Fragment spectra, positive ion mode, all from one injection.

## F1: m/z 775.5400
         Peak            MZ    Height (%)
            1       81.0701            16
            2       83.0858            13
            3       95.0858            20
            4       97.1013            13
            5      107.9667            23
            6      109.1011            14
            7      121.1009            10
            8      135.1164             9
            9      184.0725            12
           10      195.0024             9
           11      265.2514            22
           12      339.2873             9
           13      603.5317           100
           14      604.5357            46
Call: Low-mass fragments fit 121.1009 C9H13+, 109.1011 C8H13+, 97.1013 C7H13+, 95.0858 C7H11+, 83.0858 C6H11+, 81.0701 C6H9+. No formula scored well. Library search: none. RT 903 s.

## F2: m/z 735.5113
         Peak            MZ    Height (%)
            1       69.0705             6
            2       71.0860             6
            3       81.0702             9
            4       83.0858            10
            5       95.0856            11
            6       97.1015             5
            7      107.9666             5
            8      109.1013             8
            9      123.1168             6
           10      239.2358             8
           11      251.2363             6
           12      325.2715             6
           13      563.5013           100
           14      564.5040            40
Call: Low-mass fragments fit 123.1168 C9H15+, 109.1013 C8H13+, 97.1015 C7H13+, 95.0856 C7H11+, 83.0858 C6H11+, 81.0702 C6H9+, 71.0860 C5H11+, 69.0705 C5H9+. No formula scored well. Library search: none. RT 915 s.

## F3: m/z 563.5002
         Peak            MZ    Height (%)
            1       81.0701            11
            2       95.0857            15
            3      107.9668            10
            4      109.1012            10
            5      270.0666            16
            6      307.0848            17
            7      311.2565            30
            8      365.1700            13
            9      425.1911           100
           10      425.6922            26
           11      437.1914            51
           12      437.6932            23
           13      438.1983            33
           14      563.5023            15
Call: Low-mass fragments fit 109.1012 C8H13+, 95.0857 C7H11+, 81.0701 C6H9+. No formula scored well. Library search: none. RT 908 s.

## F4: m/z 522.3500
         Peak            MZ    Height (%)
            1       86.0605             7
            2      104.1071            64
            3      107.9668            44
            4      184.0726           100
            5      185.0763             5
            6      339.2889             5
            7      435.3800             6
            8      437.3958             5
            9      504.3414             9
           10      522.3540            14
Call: Low-mass fragments fit 104.1071 C5H14NO+, 86.0605 C4H8NO+. Commonly read as 104.1071 (choline), though other structures fit. No formula scored well. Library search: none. RT 911 s.

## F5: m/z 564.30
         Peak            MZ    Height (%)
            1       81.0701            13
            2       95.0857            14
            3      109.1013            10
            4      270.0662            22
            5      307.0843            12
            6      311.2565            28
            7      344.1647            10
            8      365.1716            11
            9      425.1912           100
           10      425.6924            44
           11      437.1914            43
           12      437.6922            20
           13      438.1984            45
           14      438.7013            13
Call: Low-mass fragments fit 109.1013 C8H13+, 95.0857 C7H11+, 81.0701 C6H9+. No formula scored well. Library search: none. RT 918 s.

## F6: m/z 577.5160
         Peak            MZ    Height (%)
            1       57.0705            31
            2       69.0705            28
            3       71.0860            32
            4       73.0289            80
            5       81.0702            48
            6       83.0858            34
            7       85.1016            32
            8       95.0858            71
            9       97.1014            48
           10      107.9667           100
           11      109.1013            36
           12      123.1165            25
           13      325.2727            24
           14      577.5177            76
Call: Low-mass fragments fit 123.1165 C9H15+, 109.1013 C8H13+, 97.1014 C7H13+, 95.0858 C7H11+, 85.1016 C6H13+, 83.0858 C6H11+, 81.0702 C6H9+, 73.0289 C3H5O2+, 71.0860 C5H11+, 69.0705 C5H9+, 57.0705 C4H9+. No formula scored well. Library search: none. RT 909 s.

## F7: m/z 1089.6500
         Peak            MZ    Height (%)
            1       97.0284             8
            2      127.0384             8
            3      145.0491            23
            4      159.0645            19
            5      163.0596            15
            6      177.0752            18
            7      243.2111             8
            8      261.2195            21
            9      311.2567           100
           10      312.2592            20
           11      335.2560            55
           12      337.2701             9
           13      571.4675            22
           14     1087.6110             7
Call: No formula scored well. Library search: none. RT 902 s.

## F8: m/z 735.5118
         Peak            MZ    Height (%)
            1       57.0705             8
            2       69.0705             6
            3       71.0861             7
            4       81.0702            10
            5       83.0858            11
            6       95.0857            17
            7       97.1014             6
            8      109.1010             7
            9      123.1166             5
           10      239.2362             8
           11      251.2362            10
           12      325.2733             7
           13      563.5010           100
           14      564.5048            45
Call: Low-mass fragments fit 123.1166 C9H15+, 109.1010 C8H13+, 97.1014 C7H13+, 95.0857 C7H11+, 83.0858 C6H11+, 81.0702 C6H9+, 71.0861 C5H11+, 69.0705 C5H9+, 57.0705 C4H9+. No formula scored well. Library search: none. RT 905 s.

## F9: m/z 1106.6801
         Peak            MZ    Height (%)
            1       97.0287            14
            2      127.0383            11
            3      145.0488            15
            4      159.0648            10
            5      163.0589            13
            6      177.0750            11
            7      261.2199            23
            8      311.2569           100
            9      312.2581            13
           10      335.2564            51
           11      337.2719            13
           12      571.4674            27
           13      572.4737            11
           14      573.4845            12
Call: Low-mass fragments fit 97.0287 C5H5O2+. No formula scored well. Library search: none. RT 921 s.

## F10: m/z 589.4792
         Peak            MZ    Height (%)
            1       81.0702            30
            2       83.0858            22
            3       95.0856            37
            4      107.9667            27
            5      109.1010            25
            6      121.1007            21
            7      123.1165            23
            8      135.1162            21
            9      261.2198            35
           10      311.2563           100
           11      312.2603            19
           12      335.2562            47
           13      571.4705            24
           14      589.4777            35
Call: Low-mass fragments fit 123.1165 C9H15+, 109.1010 C8H13+, 95.0856 C7H11+, 83.0858 C6H11+, 81.0702 C6H9+. No formula scored well. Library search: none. RT 907 s.

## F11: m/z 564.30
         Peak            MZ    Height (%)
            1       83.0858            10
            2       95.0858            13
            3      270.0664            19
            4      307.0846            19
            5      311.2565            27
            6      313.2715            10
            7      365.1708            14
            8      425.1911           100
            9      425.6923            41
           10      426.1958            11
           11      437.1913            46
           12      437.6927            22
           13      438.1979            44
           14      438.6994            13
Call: Low-mass fragments fit 95.0858 C7H11+, 83.0858 C6H11+. No formula scored well. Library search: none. RT 908 s.

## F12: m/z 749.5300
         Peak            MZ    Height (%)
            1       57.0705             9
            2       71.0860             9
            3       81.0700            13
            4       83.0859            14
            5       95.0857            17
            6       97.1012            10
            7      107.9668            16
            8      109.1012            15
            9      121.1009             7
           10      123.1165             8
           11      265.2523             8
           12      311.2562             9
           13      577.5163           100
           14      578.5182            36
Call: Low-mass fragments fit 123.1165 C9H15+, 121.1009 C9H13+, 109.1012 C8H13+, 97.1012 C7H13+, 95.0857 C7H11+, 83.0859 C6H11+, 81.0700 C6H9+, 71.0860 C5H11+, 57.0705 C4H9+. No formula scored well. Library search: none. RT 895 s.

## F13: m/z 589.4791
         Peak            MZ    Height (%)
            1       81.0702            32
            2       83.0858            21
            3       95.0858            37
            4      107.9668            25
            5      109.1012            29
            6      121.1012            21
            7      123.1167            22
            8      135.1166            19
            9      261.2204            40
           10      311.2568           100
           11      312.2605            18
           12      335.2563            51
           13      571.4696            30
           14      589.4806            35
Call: Low-mass fragments fit 135.1166 C10H15+, 123.1167 C9H15+, 121.1012 C9H13+, 109.1012 C8H13+, 95.0858 C7H11+, 83.0858 C6H11+, 81.0702 C6H9+. No formula scored well. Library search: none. RT 920 s.

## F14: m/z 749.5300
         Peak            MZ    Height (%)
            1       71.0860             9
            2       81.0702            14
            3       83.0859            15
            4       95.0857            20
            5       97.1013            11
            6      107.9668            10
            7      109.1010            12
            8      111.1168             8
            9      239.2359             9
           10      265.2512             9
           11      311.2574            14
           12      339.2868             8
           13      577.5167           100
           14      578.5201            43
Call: Low-mass fragments fit 111.1168 C8H15+, 109.1010 C8H13+, 97.1013 C7H13+, 95.0857 C7H11+, 83.0859 C6H11+, 81.0702 C6H9+, 71.0860 C5H11+. No formula scored well. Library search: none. RT 922 s.

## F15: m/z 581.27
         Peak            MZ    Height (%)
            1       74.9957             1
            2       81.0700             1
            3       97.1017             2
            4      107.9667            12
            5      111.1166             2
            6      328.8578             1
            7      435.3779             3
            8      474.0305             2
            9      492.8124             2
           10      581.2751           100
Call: Low-mass fragments fit 111.1166 C8H15+, 97.1017 C7H13+, 81.0700 C6H9+. No formula scored well. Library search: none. RT 904 s.

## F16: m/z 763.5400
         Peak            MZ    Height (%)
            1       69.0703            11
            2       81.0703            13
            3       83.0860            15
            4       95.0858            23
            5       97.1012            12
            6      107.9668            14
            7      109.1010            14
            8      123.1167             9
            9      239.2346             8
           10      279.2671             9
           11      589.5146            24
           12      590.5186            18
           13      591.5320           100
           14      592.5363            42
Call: Low-mass fragments fit 123.1167 C9H15+, 109.1010 C8H13+, 97.1012 C7H13+, 95.0858 C7H11+, 83.0860 C6H11+, 81.0703 C6H9+, 69.0703 C5H9+. No formula scored well. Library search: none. RT 913 s.

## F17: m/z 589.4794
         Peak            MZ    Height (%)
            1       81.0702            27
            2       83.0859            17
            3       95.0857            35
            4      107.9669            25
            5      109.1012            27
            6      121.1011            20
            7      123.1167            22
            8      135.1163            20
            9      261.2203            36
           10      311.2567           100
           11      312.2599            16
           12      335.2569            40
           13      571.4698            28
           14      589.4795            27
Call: Low-mass fragments fit 123.1167 C9H15+, 121.1011 C9H13+, 109.1012 C8H13+, 95.0857 C7H11+, 83.0859 C6H11+, 81.0702 C6H9+. No formula scored well. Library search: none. RT 926 s.

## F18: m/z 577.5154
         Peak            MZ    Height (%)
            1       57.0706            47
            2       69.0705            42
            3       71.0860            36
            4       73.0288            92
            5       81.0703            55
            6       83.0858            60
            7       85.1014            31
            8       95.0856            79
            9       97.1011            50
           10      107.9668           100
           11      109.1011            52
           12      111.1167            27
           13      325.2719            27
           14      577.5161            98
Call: Low-mass fragments fit 111.1167 C8H15+, 109.1011 C8H13+, 97.1011 C7H13+, 95.0856 C7H11+, 85.1014 C6H13+, 83.0858 C6H11+, 81.0703 C6H9+, 73.0288 C3H5O2+, 71.0860 C5H11+, 69.0705 C5H9+, 57.0706 C4H9+. No formula scored well. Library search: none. RT 918 s.

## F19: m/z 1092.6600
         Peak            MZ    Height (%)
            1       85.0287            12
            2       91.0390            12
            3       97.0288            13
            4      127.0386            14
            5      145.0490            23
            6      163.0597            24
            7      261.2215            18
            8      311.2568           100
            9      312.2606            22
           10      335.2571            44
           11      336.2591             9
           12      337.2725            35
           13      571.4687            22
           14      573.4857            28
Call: Low-mass fragments fit 97.0288 C5H5O2+, 91.0390 C3H7O3+, 85.0287 C4H5O2+. No formula scored well. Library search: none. RT 920 s.

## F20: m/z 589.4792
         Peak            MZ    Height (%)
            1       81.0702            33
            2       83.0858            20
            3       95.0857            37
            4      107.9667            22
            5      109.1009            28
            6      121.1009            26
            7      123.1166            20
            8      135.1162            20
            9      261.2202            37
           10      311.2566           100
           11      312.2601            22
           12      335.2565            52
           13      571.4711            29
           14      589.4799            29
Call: Low-mass fragments fit 123.1166 C9H15+, 121.1009 C9H13+, 109.1009 C8H13+, 95.0857 C7H11+, 83.0858 C6H11+, 81.0702 C6H9+. No formula scored well. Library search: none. RT 901 s.

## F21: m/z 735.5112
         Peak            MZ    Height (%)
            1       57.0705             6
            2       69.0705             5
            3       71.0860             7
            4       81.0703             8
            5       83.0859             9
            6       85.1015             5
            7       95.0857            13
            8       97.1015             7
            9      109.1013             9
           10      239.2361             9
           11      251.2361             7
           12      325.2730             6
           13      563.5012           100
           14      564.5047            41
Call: Low-mass fragments fit 109.1013 C8H13+, 97.1015 C7H13+, 95.0857 C7H11+, 85.1015 C6H13+, 83.0859 C6H11+, 81.0703 C6H9+, 71.0860 C5H11+, 69.0705 C5H9+, 57.0705 C4H9+. No formula scored well. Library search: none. RT 924 s.

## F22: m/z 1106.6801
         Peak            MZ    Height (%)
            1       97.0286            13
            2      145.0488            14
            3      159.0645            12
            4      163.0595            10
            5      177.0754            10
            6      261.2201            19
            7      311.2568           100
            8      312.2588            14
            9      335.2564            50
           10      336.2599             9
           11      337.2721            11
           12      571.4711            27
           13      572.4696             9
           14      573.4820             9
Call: Low-mass fragments fit 97.0286 C5H5O2+. No formula scored well. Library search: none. RT 911 s.

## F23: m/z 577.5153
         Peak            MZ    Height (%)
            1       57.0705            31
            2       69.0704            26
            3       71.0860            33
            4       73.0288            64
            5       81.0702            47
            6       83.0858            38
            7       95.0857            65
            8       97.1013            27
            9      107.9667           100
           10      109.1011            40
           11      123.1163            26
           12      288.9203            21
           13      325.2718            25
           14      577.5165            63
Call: Low-mass fragments fit 109.1011 C8H13+, 97.1013 C7H13+, 95.0857 C7H11+, 83.0858 C6H11+, 81.0702 C6H9+, 73.0288 C3H5O2+, 71.0860 C5H11+, 69.0704 C5H9+, 57.0705 C4H9+. No formula scored well. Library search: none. RT 900 s.

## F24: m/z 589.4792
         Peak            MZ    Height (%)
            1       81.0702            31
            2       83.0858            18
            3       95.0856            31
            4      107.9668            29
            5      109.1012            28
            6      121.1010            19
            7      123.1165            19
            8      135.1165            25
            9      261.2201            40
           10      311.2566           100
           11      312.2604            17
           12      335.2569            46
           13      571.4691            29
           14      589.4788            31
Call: Low-mass fragments fit 135.1165 C10H15+, 123.1165 C9H15+, 121.1010 C9H13+, 109.1012 C8H13+, 95.0856 C7H11+, 83.0858 C6H11+, 81.0702 C6H9+. No formula scored well. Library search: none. RT 895 s.

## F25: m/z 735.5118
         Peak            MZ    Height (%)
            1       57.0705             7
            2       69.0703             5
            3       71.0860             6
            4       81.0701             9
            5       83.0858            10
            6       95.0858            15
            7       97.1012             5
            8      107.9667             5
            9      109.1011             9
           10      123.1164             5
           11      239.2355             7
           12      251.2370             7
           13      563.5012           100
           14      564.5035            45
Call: Low-mass fragments fit 123.1164 C9H15+, 109.1011 C8H13+, 97.1012 C7H13+, 95.0858 C7H11+, 83.0858 C6H11+, 81.0701 C6H9+, 71.0860 C5H11+, 69.0703 C5H9+, 57.0705 C4H9+. No formula scored well. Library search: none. RT 896 s.

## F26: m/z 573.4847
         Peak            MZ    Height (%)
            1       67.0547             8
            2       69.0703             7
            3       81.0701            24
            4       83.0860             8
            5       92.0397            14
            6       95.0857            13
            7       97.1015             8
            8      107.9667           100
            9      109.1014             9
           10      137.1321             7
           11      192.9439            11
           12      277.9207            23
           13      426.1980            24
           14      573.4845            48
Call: Low-mass fragments fit 109.1014 C8H13+, 97.1015 C7H13+, 95.0857 C7H11+, 83.0860 C6H11+, 81.0701 C6H9+, 69.0703 C5H9+, 67.0547 C5H7+. No formula scored well. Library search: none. RT 910 s.

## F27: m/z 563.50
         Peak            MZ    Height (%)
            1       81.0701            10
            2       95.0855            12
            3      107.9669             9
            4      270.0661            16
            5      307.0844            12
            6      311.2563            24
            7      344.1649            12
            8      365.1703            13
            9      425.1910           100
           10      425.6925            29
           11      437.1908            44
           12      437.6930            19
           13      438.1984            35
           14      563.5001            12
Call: Low-mass fragments fit 95.0855 C7H11+, 81.0701 C6H9+. No formula scored well. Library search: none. RT 899 s.

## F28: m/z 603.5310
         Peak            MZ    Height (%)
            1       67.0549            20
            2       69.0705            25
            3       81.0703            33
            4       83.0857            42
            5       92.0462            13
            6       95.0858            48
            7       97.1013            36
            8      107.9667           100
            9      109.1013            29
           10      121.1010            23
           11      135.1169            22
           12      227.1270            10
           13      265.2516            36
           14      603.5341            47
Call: Low-mass fragments fit 135.1169 C10H15+, 121.1010 C9H13+, 109.1013 C8H13+, 97.1013 C7H13+, 95.0858 C7H11+, 83.0857 C6H11+, 81.0703 C6H9+, 69.0705 C5H9+, 67.0549 C5H7+. No formula scored well. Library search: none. RT 900 s.

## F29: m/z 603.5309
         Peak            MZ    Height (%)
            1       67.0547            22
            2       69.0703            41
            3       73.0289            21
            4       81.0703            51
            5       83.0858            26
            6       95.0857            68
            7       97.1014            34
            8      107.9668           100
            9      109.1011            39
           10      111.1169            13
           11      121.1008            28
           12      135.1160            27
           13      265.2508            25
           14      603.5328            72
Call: Low-mass fragments fit 121.1008 C9H13+, 111.1169 C8H15+, 109.1011 C8H13+, 97.1014 C7H13+, 95.0857 C7H11+, 83.0858 C6H11+, 81.0703 C6H9+, 73.0289 C3H5O2+, 69.0703 C5H9+, 67.0547 C5H7+. No formula scored well. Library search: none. RT 909 s.

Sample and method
Organism or sample type: Nostoc punctiforme
MS platform: Q Exactive
Preparation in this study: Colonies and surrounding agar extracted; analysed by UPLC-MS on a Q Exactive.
Sample: genotype: wild type; extract: agar surrounding colonies; strain: ATCC 29133 (PCC 73102)
Project: Nostoc punctiforme ATCC 29133
MassIVE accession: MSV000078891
